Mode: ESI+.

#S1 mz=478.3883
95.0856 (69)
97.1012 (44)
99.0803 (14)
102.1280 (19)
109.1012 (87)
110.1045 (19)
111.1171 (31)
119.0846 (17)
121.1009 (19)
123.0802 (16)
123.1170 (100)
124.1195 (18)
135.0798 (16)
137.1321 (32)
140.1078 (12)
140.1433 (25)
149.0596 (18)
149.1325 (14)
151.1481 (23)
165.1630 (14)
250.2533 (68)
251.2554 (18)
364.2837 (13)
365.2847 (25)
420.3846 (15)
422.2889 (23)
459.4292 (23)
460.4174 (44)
Tentative composition C29H52NO4+. Retention time: 33.9 min.
Assigned peaks: 420.3846 = C27H50NO2+ (loss of C2H2O2); 365.2847 = C26H37O+ (loss of C3H15NO3); 364.2837 = C22H38NO3+ (loss of C7H14O); 250.2533 = C17H32N+; 165.1630 = C12H21+; 151.1481 = C11H19+; 149.1325 = C11H17+; 149.0596 = C9H9O2+; 140.1433 = C9H18N+; 140.1078 = C8H14NO+; 137.1321 = C10H17+; 135.0798 = C9H11O+; 123.1170 = C9H15+; 123.0802 = C8H11O+; 121.1009 = C9H13+; 119.0846 = C9H11+; 111.1171 = C8H15+; 109.1012 = C8H13+; 102.1280 = C6H16N+; 99.0803 = C6H11O+; 97.1012 = C7H13+; 95.0856 = C7H11+

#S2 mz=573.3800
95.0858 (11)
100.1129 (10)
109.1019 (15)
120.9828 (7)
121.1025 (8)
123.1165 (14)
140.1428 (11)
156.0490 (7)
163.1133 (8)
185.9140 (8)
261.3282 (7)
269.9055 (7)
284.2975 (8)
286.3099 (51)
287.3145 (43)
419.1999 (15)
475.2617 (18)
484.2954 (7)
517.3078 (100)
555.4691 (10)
Fragments with one fitting formula: 140.1428 C9H18N+, 123.1165 C9H15+, 109.1019 C8H13+, 100.1129 C6H14N+, 95.0858 C7H11+. No formula scored well. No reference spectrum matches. Retention time: 34.5 min.

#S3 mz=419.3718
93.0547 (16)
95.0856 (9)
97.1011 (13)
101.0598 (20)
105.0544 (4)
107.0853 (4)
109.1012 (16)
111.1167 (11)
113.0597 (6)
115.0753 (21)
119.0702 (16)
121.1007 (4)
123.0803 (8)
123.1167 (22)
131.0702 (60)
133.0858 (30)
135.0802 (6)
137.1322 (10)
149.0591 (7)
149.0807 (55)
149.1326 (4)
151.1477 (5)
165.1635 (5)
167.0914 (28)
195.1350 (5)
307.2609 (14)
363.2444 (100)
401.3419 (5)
Ion C24H51O5+, likely [M+H]+ of C24H50O5; structure open. Retention time: 34.7 min.
Assigned peaks: 167.0914 = C6H15O5+; 165.1635 = C12H21+; 151.1477 = C11H19+; 149.1326 = C11H17+; 149.0807 = C6H13O4+; 137.1322 = C10H17+; 135.0802 = C9H11O+; 131.0702 = C6H11O3+; 123.1167 = C9H15+; 123.0803 = C8H11O+; 121.1007 = C9H13+; 119.0702 = C5H11O3+; 115.0753 = C6H11O2+; 113.0597 = C6H9O2+; 111.1167 = C8H15+; 109.1012 = C8H13+; 107.0853 = C8H11+; 105.0544 = C4H9O3+; 101.0598 = C5H9O2+; 97.1011 = C7H13+; 95.0856 = C7H11+; 93.0547 = C3H9O3+
Structure candidates for C24H50O5 [M+H]+, most likely first: CC(C)CCCCCCCCCCCCCCCOCC(O)COCC(O)CO (19%); 3-(2-hydroxy-3-octadecoxypropoxy)propane-1,2-diol, CCCCCCCCCCCCCCCCCCOCC(O)COCC(O)CO (9%); not listed (72%)

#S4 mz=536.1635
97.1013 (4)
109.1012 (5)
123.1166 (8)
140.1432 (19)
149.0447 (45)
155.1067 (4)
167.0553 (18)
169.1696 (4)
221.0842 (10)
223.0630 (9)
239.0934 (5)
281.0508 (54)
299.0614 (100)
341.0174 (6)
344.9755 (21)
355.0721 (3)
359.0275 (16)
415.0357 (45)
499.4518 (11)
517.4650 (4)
Fragments with one fitting formula: 140.1432 C9H18N+, 123.1166 C9H15+. No formula scored well. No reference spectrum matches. Retention time: 34.4 min.

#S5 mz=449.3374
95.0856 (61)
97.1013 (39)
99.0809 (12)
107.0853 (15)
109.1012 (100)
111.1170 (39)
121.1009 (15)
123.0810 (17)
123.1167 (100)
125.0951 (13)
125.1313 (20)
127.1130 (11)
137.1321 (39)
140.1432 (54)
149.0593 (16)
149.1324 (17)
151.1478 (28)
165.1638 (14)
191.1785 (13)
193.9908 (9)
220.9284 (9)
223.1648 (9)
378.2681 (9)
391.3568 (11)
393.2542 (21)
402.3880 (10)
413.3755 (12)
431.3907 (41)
Fragments with one fitting formula: 165.1638 C12H21+, 151.1478 C11H19+, 149.1324 C11H17+, 140.1432 C9H18N+, 137.1321 C10H17+, 123.1167 C9H15+, 123.0810 C8H11O+, 121.1009 C9H13+, 111.1170 C8H15+, 109.1012 C8H13+, 107.0853 C8H11+, 99.0809 C6H11O+, 97.1013 C7H13+, 95.0856 C7H11+. Candidate ion formulas, none certain: C26H45N2O4+ 0.47. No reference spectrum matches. Retention time: 34.6 min.

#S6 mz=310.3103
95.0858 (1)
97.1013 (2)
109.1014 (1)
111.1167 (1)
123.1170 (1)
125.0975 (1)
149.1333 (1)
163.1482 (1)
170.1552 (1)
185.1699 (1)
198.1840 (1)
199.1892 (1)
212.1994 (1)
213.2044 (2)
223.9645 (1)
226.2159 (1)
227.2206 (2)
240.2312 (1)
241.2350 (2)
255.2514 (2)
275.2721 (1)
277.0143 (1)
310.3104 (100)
Ion C20H40NO+, likely [M+H]+ of C20H39NO; structure open. Retention time: 34.7 min.
Assigned peaks: 310.3104 = precursor; 275.2721 = C20H35+ (loss of H2O + NH3); 240.2312 = C15H30NO+ (loss of C5H10); 226.2159 = C14H28NO+ (loss of C6H12); 212.1994 = C13H26NO+ (loss of C7H14); 198.1840 = C12H24NO+ (loss of C8H16); 163.1482 = C12H19+ (loss of C8H21NO); 149.1333 = C11H17+ (loss of C9H23NO); 123.1170 = C9H15+ (loss of C11H25NO); 111.1167 = C8H15+ (loss of C12H25NO); 109.1014 = C8H13+; 97.1013 = C7H13+; 95.0858 = C7H11+

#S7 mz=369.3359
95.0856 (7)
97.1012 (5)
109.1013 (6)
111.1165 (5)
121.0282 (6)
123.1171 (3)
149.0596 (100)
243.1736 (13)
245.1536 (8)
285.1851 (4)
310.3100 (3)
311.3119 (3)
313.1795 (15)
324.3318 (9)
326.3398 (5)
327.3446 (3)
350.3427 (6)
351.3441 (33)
Tentative composition C23H45O3+. Another ion of the same compound would help confirm this. Retention time: 34.7 min.

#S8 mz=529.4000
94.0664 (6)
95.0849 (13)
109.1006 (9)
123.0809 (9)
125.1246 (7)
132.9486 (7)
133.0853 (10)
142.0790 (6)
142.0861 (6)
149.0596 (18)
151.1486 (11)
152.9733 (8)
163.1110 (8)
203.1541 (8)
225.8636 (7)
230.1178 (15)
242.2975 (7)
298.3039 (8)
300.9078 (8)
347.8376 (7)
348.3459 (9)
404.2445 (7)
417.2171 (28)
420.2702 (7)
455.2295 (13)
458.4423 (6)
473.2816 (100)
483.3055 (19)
Fragments with one fitting formula: 151.1486 C11H19+, 123.0809 C8H11O+, 109.1006 C8H13+, 95.0849 C7H11+. No formula scored well. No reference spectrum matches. Retention time: 34.2 min.

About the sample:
Species: Homo sapiens
Acquired on: LTQ Orbitrap Velos
Preparation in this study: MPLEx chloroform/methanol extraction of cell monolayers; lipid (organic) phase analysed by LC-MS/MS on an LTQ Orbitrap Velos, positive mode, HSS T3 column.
Time: 0 h
Material: primary human airway epithelial cells
Treatment: icMERS-CoV infection
Method: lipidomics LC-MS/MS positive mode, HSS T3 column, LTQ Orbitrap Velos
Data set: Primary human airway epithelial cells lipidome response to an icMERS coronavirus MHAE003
